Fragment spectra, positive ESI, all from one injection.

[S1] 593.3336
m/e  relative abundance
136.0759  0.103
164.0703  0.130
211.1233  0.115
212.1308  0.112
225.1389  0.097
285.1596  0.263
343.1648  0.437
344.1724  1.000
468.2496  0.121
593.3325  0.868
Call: Likely formula C33H44N4O6 ([M+H]+, ion C33H45N4O6+). Class: Tetrapyrroles and derivatives. (p = 0.73). RT 318 s.
Chance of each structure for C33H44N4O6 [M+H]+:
- CCC1=C(C)C(CC2=NC(=Cc3[nH]c(CC4NC(=O)C(C)C4CC)c(C)c3CCC(=O)O)C(CCC(=O)O)=C2C)NC1=O (in silico), p=0.17
- none of these, p=0.83
Fragment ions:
- m/z 136.0759 C8H10NO+
- m/z 164.0703 C9H10NO2+
- m/z 211.1233 C14H15N2+
- m/z 212.1308 C14H16N2+•
- m/z 225.1389 C15H17N2+
- m/z 285.1596 C17H21N2O2+
- m/z 343.1648 C19H23N2O4+
- m/z 344.1724 C19H24N2O4+•
- m/z 468.2496 C26H34N3O5+
- m/z 593.3325 C33H45N4O6+ precursor

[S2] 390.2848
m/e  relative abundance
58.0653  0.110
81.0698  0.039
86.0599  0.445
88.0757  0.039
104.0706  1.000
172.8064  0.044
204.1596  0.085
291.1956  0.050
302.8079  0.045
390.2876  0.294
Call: Tentative composition C20H40NO6+. This scan alone may not settle the call. (p = 0.88). RT 286 s.
Fragment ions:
- m/z 58.0653 C3H8N+
- m/z 86.0599 C4H8NO+
- m/z 104.0706 C4H10NO2+
- m/z 204.1596 C10H22NO3+
- m/z 291.1956 C18H27O3+
- m/z 390.2876 C20H40NO6+ precursor

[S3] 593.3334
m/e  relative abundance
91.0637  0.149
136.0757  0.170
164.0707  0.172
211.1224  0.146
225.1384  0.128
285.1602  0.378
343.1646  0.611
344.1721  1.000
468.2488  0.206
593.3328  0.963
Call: Likely formula C33H44N4O6 ([M+H]+, ion C33H45N4O6+). (p = 0.73). RT 314 s.
Chance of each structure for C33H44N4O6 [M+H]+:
- CCC1=C(C)C(CC2=NC(=Cc3[nH]c(CC4NC(=O)C(C)C4CC)c(C)c3CCC(=O)O)C(CCC(=O)O)=C2C)NC1=O (in silico), p=0.17
- none of these, p=0.83
Fragment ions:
- m/z 136.0757 C8H10NO+
- m/z 164.0707 C9H10NO2+
- m/z 211.1224 C14H15N2+
- m/z 225.1384 C15H17N2+
- m/z 285.1602 C17H21N2O2+
- m/z 343.1646 C19H23N2O4+
- m/z 344.1721 C19H24N2O4+•
- m/z 468.2488 C26H34N3O5+
- m/z 593.3328 C33H45N4O6+ precursor

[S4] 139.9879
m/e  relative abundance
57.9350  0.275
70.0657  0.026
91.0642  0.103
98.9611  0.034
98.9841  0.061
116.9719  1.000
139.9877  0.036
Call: Reads as inorganic or metal-containing ion. (p = 0.80). RT 311 s.

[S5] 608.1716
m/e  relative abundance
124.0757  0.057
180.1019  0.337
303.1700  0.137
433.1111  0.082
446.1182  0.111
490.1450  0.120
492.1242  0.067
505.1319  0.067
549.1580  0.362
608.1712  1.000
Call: Neutral losses: C6H10O5 to 446.1182. Small ions: 124.0757 C7H10NO+. Candidate ion formulas, none certain: C26H30N3O14+ (score 0.41, explains 93%). RT 314 s.

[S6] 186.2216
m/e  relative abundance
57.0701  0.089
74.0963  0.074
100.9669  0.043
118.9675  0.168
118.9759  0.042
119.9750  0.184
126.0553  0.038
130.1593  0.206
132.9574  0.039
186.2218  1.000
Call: Ion formula C12H28N+; adduct and structure open. RT 318 s.

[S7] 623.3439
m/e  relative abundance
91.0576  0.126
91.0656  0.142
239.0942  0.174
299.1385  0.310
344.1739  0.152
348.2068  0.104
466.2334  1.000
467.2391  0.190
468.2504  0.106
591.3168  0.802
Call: Tentative composition C34H47N4O7+. (p = 0.72). RT 296 s.
Fragment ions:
- m/z 239.0942 C15H13NO2+•
- m/z 299.1385 C17H19N2O3+
- m/z 344.1739 C19H24N2O4+•
- m/z 348.2068 C22H26N3O+
- m/z 466.2334 C26H32N3O5+
- m/z 591.3168 C33H43N4O6+

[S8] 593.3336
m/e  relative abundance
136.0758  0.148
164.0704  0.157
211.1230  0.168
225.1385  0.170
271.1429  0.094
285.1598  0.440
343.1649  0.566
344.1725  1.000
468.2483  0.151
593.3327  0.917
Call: Likely formula C33H44N4O6 ([M+H]+, ion C33H45N4O6+). Class: Tetrapyrroles and derivatives. (p = 0.74). RT 307 s.
Chance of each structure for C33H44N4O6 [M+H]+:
- CCC1=C(C)C(CC2=NC(=Cc3[nH]c(CC4NC(=O)C(C)C4CC)c(C)c3CCC(=O)O)C(CCC(=O)O)=C2C)NC1=O (in silico), p=0.17
- none of these, p=0.83
Fragment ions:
- m/z 136.0758 C8H10NO+
- m/z 164.0704 C9H10NO2+
- m/z 211.1230 C14H15N2+
- m/z 225.1385 C15H17N2+
- m/z 271.1429 C16H19N2O2+
- m/z 285.1598 C17H21N2O2+
- m/z 343.1649 C19H23N2O4+
- m/z 344.1725 C19H24N2O4+•
- m/z 468.2483 C26H34N3O5+
- m/z 593.3327 C33H45N4O6+ precursor

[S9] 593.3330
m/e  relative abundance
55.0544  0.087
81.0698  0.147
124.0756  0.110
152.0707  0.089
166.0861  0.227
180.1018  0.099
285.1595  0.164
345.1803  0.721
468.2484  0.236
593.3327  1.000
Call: [M+H]+ of C33H44N4O6; best candidate, uncertain: Urobilinogen, CCC1=C(C)C(Cc2[nH]c(Cc3[nH]c(CC4NC(=O)C(C)=C4CC)c(C)c3CCC(=O)O)c(CCC(=O)O)c2C)NC1=O. Class: Tetrapyrroles and derivatives. (p = 0.52). RT 285 s.
Chance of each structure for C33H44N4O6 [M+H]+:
- Urobilinogen, CCC1=C(C)C(Cc2[nH]c(Cc3[nH]c(CC4NC(=O)C(C)=C4CC)c(C)c3CCC(=O)O)c(CCC(=O)O)c2C)NC1=O, p=0.52
- CCC1=C(C)C(Cc2[nH]c(Cc3[nH]c(CC4NC(=O)C(CC)=C4C)c(C)c3CCC(=O)O)c(CCC(=O)O)c2C)NC1=O, p=0.04
- none of these, p=0.44
Fragment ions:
- m/z 55.0544 C4H7+
- m/z 81.0698 C6H9+
- m/z 124.0756 C7H10NO+
- m/z 152.0707 C8H10NO2+
- m/z 166.0861 C9H12NO2+
- m/z 180.1018 C10H14NO2+
- m/z 285.1595 C17H21N2O2+
- m/z 345.1803 C19H25N2O4+
- m/z 468.2484 C26H34N3O5+
- m/z 593.3327 C33H45N4O6+ precursor

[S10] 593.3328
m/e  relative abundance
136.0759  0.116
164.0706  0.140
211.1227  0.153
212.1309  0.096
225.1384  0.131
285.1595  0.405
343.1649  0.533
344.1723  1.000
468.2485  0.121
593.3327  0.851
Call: Likely formula C33H44N4O6 ([M+H]+, ion C33H45N4O6+). Class: Tetrapyrroles and derivatives. (p = 0.74). RT 299 s.
Chance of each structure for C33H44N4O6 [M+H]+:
- CCC1=C(C)C(CC2=NC(=Cc3[nH]c(CC4NC(=O)C(C)C4CC)c(C)c3CCC(=O)O)C(CCC(=O)O)=C2C)NC1=O (in silico), p=0.17
- none of these, p=0.83
Fragment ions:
- m/z 136.0759 C8H10NO+
- m/z 164.0706 C9H10NO2+
- m/z 211.1227 C14H15N2+
- m/z 225.1384 C15H17N2+
- m/z 285.1595 C17H21N2O2+
- m/z 343.1649 C19H23N2O4+
- m/z 344.1723 C19H24N2O4+•
- m/z 468.2485 C26H34N3O5+
- m/z 593.3327 C33H45N4O6+ precursor

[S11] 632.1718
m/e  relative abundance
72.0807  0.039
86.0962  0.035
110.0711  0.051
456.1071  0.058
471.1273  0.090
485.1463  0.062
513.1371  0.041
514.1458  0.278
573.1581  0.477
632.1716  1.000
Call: Small ions: 110.0711 C5H8N3+, 86.0962 C5H12N+, 72.0807 C4H10N+. RT 314 s.

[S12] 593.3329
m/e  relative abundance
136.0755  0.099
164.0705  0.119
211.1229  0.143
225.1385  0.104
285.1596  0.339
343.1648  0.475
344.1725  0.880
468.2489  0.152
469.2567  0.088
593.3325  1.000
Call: Likely formula C33H44N4O6 ([M+H]+, ion C33H45N4O6+). Class: Tetrapyrroles and derivatives. (p = 0.74). RT 292 s.
Chance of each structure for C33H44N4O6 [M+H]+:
- CCC1=C(C)C(CC2=NC(=Cc3[nH]c(CC4NC(=O)C(C)C4CC)c(C)c3CCC(=O)O)C(CCC(=O)O)=C2C)NC1=O (in silico), p=0.17
- none of these, p=0.83
Fragment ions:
- m/z 136.0755 C8H10NO+
- m/z 164.0705 C9H10NO2+
- m/z 211.1229 C14H15N2+
- m/z 225.1385 C15H17N2+
- m/z 285.1596 C17H21N2O2+
- m/z 343.1648 C19H23N2O4+
- m/z 344.1725 C19H24N2O4+•
- m/z 468.2489 C26H34N3O5+
- m/z 593.3325 C33H45N4O6+ precursor

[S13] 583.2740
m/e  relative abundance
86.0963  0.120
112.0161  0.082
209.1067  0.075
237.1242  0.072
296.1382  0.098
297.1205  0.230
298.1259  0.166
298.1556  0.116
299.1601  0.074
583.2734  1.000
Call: Small ions: 86.0963 C5H12N+. RT 317 s.

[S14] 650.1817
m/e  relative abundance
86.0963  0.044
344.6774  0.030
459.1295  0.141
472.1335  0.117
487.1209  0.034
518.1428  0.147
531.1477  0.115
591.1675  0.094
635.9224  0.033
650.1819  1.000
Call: Small ions: 86.0963 C5H12N+. Candidate ion formulas, none certain: C24H38NNaO16P+ (score 0.19, explains 88%). RT 292 s.

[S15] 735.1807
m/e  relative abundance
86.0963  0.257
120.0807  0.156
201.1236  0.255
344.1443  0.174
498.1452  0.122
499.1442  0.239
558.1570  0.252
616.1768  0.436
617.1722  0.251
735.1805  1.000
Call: Small ions: 120.0807 C8H10N+, 86.0963 C5H12N+. RT 303 s.

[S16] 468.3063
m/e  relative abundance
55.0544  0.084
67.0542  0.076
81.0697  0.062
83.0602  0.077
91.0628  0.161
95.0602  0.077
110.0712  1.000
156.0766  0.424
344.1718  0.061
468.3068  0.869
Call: Tentative composition C24H42N3O6+. (p = 0.76). RT 289 s.
Fragment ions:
- m/z 55.0544 C4H7+
- m/z 67.0542 C5H7+
- m/z 81.0697 C6H9+
- m/z 83.0602 C4H7N2+
- m/z 95.0602 C5H7N2+
- m/z 110.0712 C5H8N3+
- m/z 156.0766 C6H10N3O2+
- m/z 468.3068 C24H42N3O6+ precursor

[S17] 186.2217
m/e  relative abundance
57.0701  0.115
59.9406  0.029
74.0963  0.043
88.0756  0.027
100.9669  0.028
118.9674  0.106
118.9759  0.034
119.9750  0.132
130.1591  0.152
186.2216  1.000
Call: Ion formula C12H28N+; adduct and structure open. RT 304 s.

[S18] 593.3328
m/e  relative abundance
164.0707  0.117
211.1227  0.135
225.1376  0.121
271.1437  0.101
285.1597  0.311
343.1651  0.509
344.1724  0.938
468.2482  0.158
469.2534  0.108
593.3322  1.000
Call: Likely formula C33H44N4O6 ([M+H]+, ion C33H45N4O6+). Class: Tetrapyrroles and derivatives. (p = 0.74). RT 303 s.
Chance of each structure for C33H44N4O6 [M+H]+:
- CCC1=C(C)C(CC2=NC(=Cc3[nH]c(CC4NC(=O)C(C)C4CC)c(C)c3CCC(=O)O)C(CCC(=O)O)=C2C)NC1=O (in silico), p=0.17
- none of these, p=0.83
Fragment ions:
- m/z 164.0707 C9H10NO2+
- m/z 211.1227 C14H15N2+
- m/z 225.1376 C15H17N2+
- m/z 271.1437 C16H19N2O2+
- m/z 285.1597 C17H21N2O2+
- m/z 343.1651 C19H23N2O4+
- m/z 344.1724 C19H24N2O4+•
- m/z 468.2482 C26H34N3O5+
- m/z 593.3322 C33H45N4O6+ precursor

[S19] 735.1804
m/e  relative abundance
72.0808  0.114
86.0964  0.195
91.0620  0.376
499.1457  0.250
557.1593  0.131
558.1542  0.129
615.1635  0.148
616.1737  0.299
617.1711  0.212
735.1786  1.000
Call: Small ions: 86.0964 C5H12N+, 72.0808 C4H10N+. RT 298 s.

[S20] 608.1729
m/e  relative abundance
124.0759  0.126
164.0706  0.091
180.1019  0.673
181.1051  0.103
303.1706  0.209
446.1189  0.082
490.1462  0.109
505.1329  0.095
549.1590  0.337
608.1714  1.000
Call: Neutral losses: C6H10O5 to 446.1189. Small ions: 124.0759 C7H10NO+. Candidate ion formulas, none certain: C26H30N3O14+ (score 0.17, explains 88%); C27H34N3O9S2+ (score 0.14, explains 97%). RT 318 s.

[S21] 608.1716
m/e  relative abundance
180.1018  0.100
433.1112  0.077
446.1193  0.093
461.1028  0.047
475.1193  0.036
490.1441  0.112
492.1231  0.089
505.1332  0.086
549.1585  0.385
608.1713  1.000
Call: Neutral losses: C6H10O5 to 446.1193. Candidate ion formulas, none certain: C26H30N3O14+ (score 0.17, explains 93%). RT 311 s.

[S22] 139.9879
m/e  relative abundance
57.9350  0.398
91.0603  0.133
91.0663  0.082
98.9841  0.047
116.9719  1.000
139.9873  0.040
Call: Reads as inorganic or metal-containing ion. (p = 0.80). RT 304 s.

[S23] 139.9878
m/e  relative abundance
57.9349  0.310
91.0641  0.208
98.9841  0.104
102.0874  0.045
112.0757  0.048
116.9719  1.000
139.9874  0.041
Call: Reads as inorganic or metal-containing ion. (p = 0.80). RT 288 s.

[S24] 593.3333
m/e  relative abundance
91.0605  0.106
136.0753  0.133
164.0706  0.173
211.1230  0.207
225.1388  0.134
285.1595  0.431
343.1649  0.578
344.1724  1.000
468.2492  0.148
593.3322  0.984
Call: Likely formula C33H44N4O6 ([M+H]+, ion C33H45N4O6+). (p = 0.74). RT 311 s.
Chance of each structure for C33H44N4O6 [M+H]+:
- CCC1=C(C)C(CC2=NC(=Cc3[nH]c(CC4NC(=O)C(C)C4CC)c(C)c3CCC(=O)O)C(CCC(=O)O)=C2C)NC1=O (in silico), p=0.17
- none of these, p=0.83
Fragment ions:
- m/z 136.0753 C8H10NO+
- m/z 164.0706 C9H10NO2+
- m/z 211.1230 C14H15N2+
- m/z 225.1388 C15H17N2+
- m/z 285.1595 C17H21N2O2+
- m/z 343.1649 C19H23N2O4+
- m/z 344.1724 C19H24N2O4+•
- m/z 468.2492 C26H34N3O5+
- m/z 593.3322 C33H45N4O6+ precursor

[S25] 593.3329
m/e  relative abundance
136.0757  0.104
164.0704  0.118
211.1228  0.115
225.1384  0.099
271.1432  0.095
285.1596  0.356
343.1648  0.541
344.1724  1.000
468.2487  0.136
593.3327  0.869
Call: Likely formula C33H44N4O6 ([M+H]+, ion C33H45N4O6+). Class: Tetrapyrroles and derivatives. (p = 0.74). RT 296 s.
Chance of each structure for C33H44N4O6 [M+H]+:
- CCC1=C(C)C(CC2=NC(=Cc3[nH]c(CC4NC(=O)C(C)C4CC)c(C)c3CCC(=O)O)C(CCC(=O)O)=C2C)NC1=O (in silico), p=0.17
- none of these, p=0.83
Fragment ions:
- m/z 136.0757 C8H10NO+
- m/z 164.0704 C9H10NO2+
- m/z 211.1228 C14H15N2+
- m/z 225.1384 C15H17N2+
- m/z 271.1432 C16H19N2O2+
- m/z 285.1596 C17H21N2O2+
- m/z 343.1648 C19H23N2O4+
- m/z 344.1724 C19H24N2O4+•
- m/z 468.2487 C26H34N3O5+
- m/z 593.3327 C33H45N4O6+ precursor

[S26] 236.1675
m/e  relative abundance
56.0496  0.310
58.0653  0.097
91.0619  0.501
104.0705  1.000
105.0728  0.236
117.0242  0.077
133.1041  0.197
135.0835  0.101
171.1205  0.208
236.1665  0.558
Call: Small ions: 104.0705 C4H10NO2+, 58.0653 C3H8N+. RT 284 s.

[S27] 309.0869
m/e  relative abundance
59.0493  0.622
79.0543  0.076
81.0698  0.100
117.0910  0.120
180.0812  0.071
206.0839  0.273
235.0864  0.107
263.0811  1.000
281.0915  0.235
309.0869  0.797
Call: Likely Flazin, O=C(O)c1cc2c([nH]c3ccccc32)c(-c2ccc(CO)o2)n1 (C17H12N2O4, [M+H]+). Class: Harmala alkaloids. (p = 0.71). RT 301 s.
Chance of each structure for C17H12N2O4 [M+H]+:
- Flazin, O=C(O)c1cc2c([nH]c3ccccc32)c(-c2ccc(CO)o2)n1, p=0.71
- none of these, p=0.29
Fragment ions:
- m/z 79.0543 C6H7+
- m/z 180.0812 C13H10N+
- m/z 206.0839 C14H10N2+•
- m/z 235.0864 C15H11N2O+
- m/z 263.0811 C16H11N2O2+
- m/z 281.0915 C16H13N2O3+
- m/z 309.0869 C17H13N2O4+ precursor

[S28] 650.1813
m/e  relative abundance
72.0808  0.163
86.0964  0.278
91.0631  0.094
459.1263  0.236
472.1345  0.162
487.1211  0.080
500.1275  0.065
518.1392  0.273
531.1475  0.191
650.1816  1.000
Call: Neutral losses: C5H8O4 to 518.1392. Small ions: 86.0964 C5H12N+, 72.0808 C4H10N+. Candidate ion formulas, none certain: C35H33NNaO8S+ (score 0.10, explains 100%). RT 299 s.

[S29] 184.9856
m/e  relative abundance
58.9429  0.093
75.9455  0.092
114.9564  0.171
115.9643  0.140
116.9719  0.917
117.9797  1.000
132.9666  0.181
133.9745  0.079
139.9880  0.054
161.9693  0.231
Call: Reads as inorganic or metal-containing ion. (p = 0.80). RT 314 s.

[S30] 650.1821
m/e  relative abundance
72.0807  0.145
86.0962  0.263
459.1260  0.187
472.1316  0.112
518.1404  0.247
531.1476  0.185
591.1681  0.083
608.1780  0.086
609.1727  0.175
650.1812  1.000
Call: Neutral losses: C5H8O4 to 518.1404. Small ions: 86.0962 C5H12N+, 72.0807 C4H10N+. Candidate ion formulas, none certain: C24H38NNaO16P+ (score 0.09, explains 74%). RT 304 s.

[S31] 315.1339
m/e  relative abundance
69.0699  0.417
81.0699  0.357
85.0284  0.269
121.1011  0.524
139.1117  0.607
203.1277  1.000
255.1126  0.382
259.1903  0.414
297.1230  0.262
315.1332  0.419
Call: Likely formula C17H18N2O4 ([M+H]+, ion C17H19N2O4+). This scan alone may not settle the call. (p = 0.76). RT 316 s.
Chance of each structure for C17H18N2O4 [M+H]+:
- C=CC1=C(C)C(=O)NC1=Cc1[nH]c(C=O)c(CCC(=O)O)c1C, p=0.09
- C=CC1=C(C)C(=Cc2[nH]c(C=O)c(CCC(=O)O)c2C)NC1=O, p=0.05
- none of these, p=0.86
Fragment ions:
- m/z 69.0699 C5H9+
- m/z 81.0699 C6H9+
- m/z 85.0284 C4H5O2+
- m/z 121.1011 C9H13+
- m/z 139.1117 C9H15O+
- m/z 255.1126 C15H15N2O2+
- m/z 297.1230 C17H17N2O3+
- m/z 315.1332 C17H19N2O4+ precursor

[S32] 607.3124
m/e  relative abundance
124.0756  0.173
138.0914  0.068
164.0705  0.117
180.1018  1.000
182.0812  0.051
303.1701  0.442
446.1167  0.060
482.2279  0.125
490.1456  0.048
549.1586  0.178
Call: Likely formula C33H42N4O7 ([M+H]+, ion C33H43N4O7+). (p = 0.79). RT 315 s.
Fragment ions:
- m/z 124.0756 C7H10NO+
- m/z 138.0914 C8H12NO+
- m/z 164.0705 C9H10NO2+
- m/z 180.1018 C10H14NO2+
- m/z 182.0812 C9H12NO3+
- m/z 303.1701 C17H23N2O3+
- m/z 482.2279 C26H32N3O6+

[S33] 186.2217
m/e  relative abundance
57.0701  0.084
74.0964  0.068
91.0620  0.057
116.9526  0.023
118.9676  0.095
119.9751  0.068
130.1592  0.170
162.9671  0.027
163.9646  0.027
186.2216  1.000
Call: Ion formula C12H28N+; adduct and structure open. Class: Organonitrogen compounds. This scan alone may not settle the call. (p = 0.98). RT 300 s.
Fragment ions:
- m/z 57.0701 C4H9+
- m/z 74.0964 C4H12N+
- m/z 130.1592 C8H20N+
- m/z 186.2216 C12H28N+ precursor

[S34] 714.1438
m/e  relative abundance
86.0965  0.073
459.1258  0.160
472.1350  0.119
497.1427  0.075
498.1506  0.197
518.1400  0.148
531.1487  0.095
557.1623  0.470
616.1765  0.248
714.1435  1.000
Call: Small ions: 86.0965 C5H12N+. RT 282 s.

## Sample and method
Organism: Mus musculus
Acquired on: Q Exactive
Preparation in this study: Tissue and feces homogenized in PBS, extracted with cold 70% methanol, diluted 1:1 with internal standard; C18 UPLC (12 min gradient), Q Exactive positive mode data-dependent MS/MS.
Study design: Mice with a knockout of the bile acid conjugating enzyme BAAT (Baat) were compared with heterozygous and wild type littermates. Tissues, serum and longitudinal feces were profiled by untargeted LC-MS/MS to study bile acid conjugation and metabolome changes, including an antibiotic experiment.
Material: feces
Genotype: heterozygous Baat knockout
Extract: 70% methanol
Project: BAAT knockout mouse metabolome
